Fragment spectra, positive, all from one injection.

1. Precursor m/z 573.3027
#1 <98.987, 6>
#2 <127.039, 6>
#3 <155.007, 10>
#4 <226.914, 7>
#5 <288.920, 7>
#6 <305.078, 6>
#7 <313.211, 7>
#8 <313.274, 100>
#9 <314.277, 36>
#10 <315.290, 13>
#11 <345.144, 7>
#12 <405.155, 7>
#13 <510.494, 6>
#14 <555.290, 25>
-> A weak lead: LPI 16:0, C25H49O12P, [M+H]+. It comes off at 7.0 min.
Annotated peaks: 555.290: C25H48O11P+ loss of H2O | 405.155: C14H30O11P+ | 315.290: C19H39O3+ | 313.274: C19H37O3+ | 127.039: C6H7O3+

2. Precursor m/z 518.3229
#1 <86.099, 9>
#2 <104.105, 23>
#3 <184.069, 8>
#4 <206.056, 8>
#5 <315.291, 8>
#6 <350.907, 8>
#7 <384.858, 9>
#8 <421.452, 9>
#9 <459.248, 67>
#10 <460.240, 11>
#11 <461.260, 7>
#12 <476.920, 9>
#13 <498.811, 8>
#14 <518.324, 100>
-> Probably LPC 16:0, C24H50NO7P, as [M+Na]+. It comes off at 7.3 min.
Annotated peaks: 518.324: C24H50NNaO7P+ precursor | 461.260: C21H43NaO7P+ loss of C3H7N | 460.240: C20H40NNaO7P+ loss of C4H10 | 459.248: C21H41NaO7P+ loss of C3H9N | 315.291: C19H39O3+ | 206.056: C5H14NNaO4P+

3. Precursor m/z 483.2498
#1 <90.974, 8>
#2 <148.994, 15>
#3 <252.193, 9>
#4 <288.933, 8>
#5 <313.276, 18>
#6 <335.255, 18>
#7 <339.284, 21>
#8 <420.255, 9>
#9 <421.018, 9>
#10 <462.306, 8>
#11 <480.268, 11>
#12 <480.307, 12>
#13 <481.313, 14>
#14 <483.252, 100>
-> Best ion formula, uncertain: C23H41NaO7P+. This ion alone may not settle the call. It comes off at 7.4 min.

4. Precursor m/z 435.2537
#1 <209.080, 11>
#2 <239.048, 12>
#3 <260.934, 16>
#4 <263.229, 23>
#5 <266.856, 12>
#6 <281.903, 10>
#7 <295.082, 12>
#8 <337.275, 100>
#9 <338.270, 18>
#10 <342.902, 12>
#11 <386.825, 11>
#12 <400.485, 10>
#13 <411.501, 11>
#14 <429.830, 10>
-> Best ion formula, uncertain: C21H40O7P+. This scan alone may not settle the call. It comes off at 7.4 min.

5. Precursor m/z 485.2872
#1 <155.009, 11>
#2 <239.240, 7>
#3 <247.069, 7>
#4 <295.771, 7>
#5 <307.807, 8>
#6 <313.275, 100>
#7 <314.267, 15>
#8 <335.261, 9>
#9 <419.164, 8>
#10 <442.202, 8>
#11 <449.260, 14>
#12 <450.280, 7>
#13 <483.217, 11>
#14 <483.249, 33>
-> A weak lead: LPG 16:0, C22H45O9P, [M+H]+. It comes off at 7.6 min.
Annotated peaks: 335.261: C21H35O3+ | 313.275: C19H37O3+ | 155.009: C3H8O5P+

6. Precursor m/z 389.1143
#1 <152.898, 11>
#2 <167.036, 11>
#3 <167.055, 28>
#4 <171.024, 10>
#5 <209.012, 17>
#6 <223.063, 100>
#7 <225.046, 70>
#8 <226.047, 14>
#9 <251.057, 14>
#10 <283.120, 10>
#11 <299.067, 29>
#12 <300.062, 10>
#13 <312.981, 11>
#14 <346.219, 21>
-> Best ion formula, uncertain: C17H22N2NaO5S+. It comes off at 7.9 min.
Annotated peaks: 223.063: C8H15O5S+ | 167.036: C5H11O4S+

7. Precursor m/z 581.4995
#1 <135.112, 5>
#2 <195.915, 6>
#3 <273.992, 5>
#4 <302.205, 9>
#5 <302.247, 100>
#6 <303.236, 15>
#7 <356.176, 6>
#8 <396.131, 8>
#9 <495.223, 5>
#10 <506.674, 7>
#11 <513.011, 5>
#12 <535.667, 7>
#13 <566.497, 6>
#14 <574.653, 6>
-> Probably FA 18:2 amide, C18H33NO, as [2M+Na]+. This ion alone may not settle the call. It comes off at 8.7 min.
Annotated peaks: 135.112: C5H15N2O2+

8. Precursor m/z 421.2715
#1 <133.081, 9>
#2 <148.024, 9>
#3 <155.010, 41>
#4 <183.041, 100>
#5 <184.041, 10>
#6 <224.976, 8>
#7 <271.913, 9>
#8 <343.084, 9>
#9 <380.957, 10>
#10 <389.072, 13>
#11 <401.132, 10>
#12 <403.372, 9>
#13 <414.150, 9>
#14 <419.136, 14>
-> Best ion formula, uncertain: C21H42O6P+. This ion alone may not settle the call. It comes off at 8.7 min.
Annotated peaks: 183.041: C5H12O5P+ | 155.010: C3H8O5P+

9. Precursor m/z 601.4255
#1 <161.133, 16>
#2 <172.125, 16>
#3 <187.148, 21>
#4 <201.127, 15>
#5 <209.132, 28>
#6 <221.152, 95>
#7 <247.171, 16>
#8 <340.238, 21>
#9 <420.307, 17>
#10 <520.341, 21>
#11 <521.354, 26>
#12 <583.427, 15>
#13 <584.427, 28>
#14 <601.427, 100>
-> Best ion formula, uncertain: C40H57O4+. Likely class: Prenol lipids. It comes off at 10.7 min.
Annotated peaks: 601.427: C40H57O4+ precursor | 247.171: C16H23O2+ | 221.152: C14H21O2+ | 209.132: C16H17+ | 201.127: C14H17O+ | 187.148: C14H19+ | 161.133: C12H17+

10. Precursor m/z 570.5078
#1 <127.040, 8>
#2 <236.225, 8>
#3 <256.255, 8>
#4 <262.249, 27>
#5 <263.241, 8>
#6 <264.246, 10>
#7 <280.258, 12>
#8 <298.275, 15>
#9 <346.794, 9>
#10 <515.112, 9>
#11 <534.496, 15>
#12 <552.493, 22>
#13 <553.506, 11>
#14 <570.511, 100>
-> Best ion formula, uncertain: C34H68NO5+. It comes off at 12.3 min.

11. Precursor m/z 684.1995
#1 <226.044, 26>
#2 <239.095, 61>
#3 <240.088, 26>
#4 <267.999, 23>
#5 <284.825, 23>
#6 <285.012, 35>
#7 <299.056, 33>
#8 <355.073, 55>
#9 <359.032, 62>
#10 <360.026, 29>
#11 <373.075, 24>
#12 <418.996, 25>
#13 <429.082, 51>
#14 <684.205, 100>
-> Reads as siloxane background ion. This scan alone may not settle the call. It comes off at 12.9 min.

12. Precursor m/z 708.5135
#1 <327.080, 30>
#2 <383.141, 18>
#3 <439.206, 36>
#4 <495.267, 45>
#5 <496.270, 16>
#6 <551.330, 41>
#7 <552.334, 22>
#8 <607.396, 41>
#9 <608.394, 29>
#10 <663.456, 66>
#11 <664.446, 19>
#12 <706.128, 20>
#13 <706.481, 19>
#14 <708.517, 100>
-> Losses from the precursor: C2H7N to 663.456. Candidate ion formulas, none certain: C37H75NO9P+ (score 0.19, explains 72%). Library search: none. It comes off at 14.3 min.

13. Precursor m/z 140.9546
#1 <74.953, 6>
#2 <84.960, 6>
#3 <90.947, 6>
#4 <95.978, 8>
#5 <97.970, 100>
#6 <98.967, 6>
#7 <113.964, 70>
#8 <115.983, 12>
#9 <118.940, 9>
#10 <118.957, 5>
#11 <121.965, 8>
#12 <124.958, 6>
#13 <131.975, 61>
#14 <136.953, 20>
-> Reads as inorganic or metal-containing ion. It comes off at 15.0 min.

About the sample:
Source: Citrus sinensis
MS platform: maXis 4G
Preparation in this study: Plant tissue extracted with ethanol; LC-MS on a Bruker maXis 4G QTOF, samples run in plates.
Strain: Valencia
Health: Unclassified
Hlb disease rating: 2.5
Genotype: rootstock: Swingle
Material: Budwood
Dataset: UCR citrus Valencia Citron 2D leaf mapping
